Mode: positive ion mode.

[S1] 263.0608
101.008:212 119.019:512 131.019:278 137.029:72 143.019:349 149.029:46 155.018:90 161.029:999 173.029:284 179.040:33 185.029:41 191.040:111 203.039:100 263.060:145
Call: Precursor loses C5H8O4 to 131.019, C6H10O5 to 101.008. Formula: undetermined. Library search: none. Collision energy 27.5.

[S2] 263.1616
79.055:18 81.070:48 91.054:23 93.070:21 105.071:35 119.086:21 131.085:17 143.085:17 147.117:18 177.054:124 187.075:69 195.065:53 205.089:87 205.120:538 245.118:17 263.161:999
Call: By mass alone: 81.070 C6H9+. Formula: undetermined. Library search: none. Collision energy 27.5.

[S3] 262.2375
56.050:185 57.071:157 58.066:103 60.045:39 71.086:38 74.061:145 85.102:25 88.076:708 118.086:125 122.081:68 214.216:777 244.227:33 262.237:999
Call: Tentatively N,N-bis(2-hydroxyethyl)decan-1-amine oxide, CCCCCCCCCC[N+]([O-])(CCO)CCO or a related isomer (C14H31NO3, [M+H]+). (p = 0.64). Collision energy 27.5.
Chance of each structure for C14H31NO3 [M+H]+: N,N-bis(2-hydroxyethyl)decan-1-amine oxide, CCCCCCCCCC[N+]([O-])(CCO)CCO (0.64); not listed (0.36)

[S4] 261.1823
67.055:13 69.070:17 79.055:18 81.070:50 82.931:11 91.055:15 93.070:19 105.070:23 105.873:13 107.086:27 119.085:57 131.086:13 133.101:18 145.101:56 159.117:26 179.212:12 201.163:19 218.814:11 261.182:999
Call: By mass alone: 107.086 C8H11+, 93.070 C7H9+, 81.070 C6H9+, 79.055 C6H7+, 69.070 C5H9+, 67.055 C5H7+. Formula: undetermined. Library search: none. Collision energy 27.5.

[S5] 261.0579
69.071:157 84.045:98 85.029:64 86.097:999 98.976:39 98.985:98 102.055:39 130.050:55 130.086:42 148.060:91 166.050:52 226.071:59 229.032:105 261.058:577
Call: Precursor loses CH4O to 229.032. By mass alone: 130.050 C5H8NO3+, 85.029 C4H5O2+. Formula: undetermined. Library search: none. Collision energy 27.5.

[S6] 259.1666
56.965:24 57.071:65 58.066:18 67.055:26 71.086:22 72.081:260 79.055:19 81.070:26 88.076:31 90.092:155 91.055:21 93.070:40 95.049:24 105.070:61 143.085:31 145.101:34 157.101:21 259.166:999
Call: By mass alone: 105.070 C8H9+, 95.049 C6H7O+, 93.070 C7H9+, 90.092 C4H12NO+, 88.076 C4H10NO+, 81.070 C6H9+, 72.081 C4H10N+, 67.055 C5H7+. Formula: undetermined. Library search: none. Collision energy 27.5.

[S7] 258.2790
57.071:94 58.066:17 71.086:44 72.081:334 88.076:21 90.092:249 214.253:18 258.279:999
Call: Tentatively dodecyl-(2-hydroxyethyl)-dimethylazanium, CCCCCCCCCCCC[N+](C)(C)CCO or a related isomer (C16H36NO, [M]+). Class: Organonitrogen compounds. (p = 0.68). Collision energy 27.5.
Chance of each structure for C16H36NO [M]+: dodecyl-(2-hydroxyethyl)-dimethylazanium, CCCCCCCCCCCC[N+](C)(C)CCO (0.68); not listed (0.32)

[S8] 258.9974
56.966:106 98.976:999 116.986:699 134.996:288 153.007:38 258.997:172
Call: Likely inorganic or metal-containing ion. (p = 0.80). Collision energy 27.5.

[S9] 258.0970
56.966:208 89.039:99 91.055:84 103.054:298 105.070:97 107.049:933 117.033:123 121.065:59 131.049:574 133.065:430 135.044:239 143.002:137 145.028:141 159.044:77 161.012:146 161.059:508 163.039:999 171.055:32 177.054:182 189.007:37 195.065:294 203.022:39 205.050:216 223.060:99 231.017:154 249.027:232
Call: Ion formula probably C11H16NO6+. (p = 0.82). Collision energy 27.5.

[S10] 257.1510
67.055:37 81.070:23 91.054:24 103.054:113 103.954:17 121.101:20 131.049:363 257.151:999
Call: By mass alone: 121.101 C9H13+, 103.054 C8H7+, 91.054 C7H7+, 81.070 C6H9+, 67.055 C5H7+. Ranked ion formulas (unconfirmed): C15H22NaO2+ (score 0.17, explains 92%). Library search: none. Collision energy 27.5.

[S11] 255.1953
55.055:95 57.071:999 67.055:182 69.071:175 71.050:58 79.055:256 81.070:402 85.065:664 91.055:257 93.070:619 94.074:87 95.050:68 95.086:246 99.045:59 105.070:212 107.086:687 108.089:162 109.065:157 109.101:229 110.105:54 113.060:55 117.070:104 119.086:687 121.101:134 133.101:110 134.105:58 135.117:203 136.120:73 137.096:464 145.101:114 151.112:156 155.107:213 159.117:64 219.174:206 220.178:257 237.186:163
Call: Precursor loses H2O to 237.186, 2 H2O to 219.174. Ion C15H27O3+, likely [M+H]+ of C15H26O3; structure open. (p = 0.82). Collision energy 27.5.

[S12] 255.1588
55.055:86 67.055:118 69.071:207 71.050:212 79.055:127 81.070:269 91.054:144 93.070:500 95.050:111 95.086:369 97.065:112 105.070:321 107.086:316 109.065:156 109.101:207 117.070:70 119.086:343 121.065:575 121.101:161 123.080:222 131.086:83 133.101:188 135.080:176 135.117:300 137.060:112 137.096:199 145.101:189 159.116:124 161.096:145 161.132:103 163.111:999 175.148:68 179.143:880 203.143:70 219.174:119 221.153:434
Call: Precursor loses C6H10O4 to 109.101. Ion C14H23O4+, likely [M+H]+ of C14H22O4; structure open. (p = 0.84). Collision energy 27.5.
Chance of each structure for C14H22O4 [M+H]+: CC1COC2OC3(C)CCC4CCCC1C42OO3 (0.08); merulin A, CC1(C)CCC(=O)C2(C)OOC3CC12CCC3O (0.07); CC1CCC2C(C)(O)OC3OC4(C)CCC1C32O4 (0.05); CC1CCC2CCOC3OC4(C)CCC1C23OO4 (0.03); CC1CCC2C(C)OC3OC4(C)CCC1C32OO4 (0.03); not listed (0.74)

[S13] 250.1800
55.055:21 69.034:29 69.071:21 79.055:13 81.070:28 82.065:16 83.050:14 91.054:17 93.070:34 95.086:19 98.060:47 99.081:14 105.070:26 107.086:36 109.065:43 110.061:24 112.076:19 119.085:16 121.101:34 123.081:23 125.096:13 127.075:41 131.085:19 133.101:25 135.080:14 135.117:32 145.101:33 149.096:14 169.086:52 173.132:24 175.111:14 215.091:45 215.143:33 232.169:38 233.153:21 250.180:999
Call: Precursor loses H2O to 232.169, H2O + NH3 to 215.143. By mass alone: 145.101 C11H13+, 135.117 C10H15+, 127.075 C7H11O2+, 121.101 C9H13+, 109.065 C7H9O+, 107.086 C8H11+, 98.060 C5H8NO+, 93.070 C7H9+. Formula: undetermined. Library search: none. Collision energy 27.5.

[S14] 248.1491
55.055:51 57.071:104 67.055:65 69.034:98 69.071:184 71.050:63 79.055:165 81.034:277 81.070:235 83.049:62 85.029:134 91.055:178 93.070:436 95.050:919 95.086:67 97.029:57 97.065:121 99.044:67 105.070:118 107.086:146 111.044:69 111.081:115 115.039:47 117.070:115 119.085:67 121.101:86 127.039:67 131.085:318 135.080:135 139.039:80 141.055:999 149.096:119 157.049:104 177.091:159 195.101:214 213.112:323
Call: Precursor loses H2O + NH3 to 213.112. Fragment formulas: 95.050 C6H7O+, 93.070 C7H9+. Ion C11H22NO5+, likely [M+NH4]+ of C11H18O5; structure open. (p = 0.90). Collision energy 27.5.

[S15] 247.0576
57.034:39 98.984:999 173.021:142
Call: Main product ions: 173.021 C3H10O6P+, 98.984 H4O4P+. [M+H]+ of C6H15O8P, probably glycero-3-phospho-(1'-glycerol), O=P(O)(OCC(O)CO)OCC(O)CO. (p = 0.72). Collision energy 27.5.
Chance of each structure for C6H15O8P [M+H]+: glycero-3-phospho-(1'-glycerol), O=P(O)(OCC(O)CO)OCC(O)CO (0.72); O=P(O)(OCC(O)CO)OC(CO)CO (0.04); not listed (0.24)

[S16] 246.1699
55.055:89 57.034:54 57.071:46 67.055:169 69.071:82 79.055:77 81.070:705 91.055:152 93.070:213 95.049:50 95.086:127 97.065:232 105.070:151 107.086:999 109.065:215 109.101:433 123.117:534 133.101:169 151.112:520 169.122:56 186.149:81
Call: Ion C12H24NO4+, likely [M+NH4]+ of C12H20O4; structure open. (p = 0.87). Collision energy 27.5.

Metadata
Study organism: Illicium henryi
Acquired on: Q Exactive
Project: Reference metabolome of Illicium henryi, several tissues, redundant spectra removed
